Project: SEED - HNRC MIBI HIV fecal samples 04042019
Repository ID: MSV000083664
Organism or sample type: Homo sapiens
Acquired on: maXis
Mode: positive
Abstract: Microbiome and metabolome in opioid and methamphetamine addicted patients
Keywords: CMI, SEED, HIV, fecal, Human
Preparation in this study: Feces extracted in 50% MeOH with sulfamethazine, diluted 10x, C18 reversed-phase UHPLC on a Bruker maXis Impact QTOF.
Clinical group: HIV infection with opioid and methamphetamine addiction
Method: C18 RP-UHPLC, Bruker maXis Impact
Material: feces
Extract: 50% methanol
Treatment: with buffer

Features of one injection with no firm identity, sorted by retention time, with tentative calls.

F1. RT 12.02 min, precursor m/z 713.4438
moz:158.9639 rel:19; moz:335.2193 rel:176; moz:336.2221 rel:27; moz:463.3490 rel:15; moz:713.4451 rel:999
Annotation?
C36H66NaO12+; most likely C36H66O12 as [M+Na]+. No structure assigned. This ion alone may not settle the call.
Fragment ions: 335.2193 = C18H32NaO4+; 713.4451 = precursor

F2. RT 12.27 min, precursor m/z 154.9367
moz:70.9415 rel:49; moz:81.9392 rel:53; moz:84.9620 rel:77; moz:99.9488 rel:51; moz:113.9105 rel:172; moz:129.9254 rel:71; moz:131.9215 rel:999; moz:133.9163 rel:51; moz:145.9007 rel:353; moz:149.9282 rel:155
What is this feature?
Likely inorganic or metal-containing ion.

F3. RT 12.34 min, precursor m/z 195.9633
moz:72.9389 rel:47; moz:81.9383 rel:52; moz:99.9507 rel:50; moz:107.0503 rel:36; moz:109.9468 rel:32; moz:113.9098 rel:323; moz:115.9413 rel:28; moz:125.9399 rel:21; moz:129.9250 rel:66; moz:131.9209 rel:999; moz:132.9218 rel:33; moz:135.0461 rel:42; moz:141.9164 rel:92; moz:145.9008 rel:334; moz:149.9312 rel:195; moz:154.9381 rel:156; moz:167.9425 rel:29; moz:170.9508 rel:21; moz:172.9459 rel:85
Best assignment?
Likely inorganic or metal-containing ion.

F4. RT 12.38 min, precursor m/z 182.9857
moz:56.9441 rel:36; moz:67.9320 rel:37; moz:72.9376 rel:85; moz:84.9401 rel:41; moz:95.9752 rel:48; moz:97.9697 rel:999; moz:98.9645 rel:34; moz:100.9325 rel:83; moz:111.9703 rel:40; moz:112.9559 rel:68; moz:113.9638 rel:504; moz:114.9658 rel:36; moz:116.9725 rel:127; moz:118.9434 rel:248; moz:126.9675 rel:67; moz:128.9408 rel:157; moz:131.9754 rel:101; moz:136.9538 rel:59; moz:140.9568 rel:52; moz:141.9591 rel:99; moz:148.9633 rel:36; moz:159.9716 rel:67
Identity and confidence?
Likely inorganic or metal-containing ion.
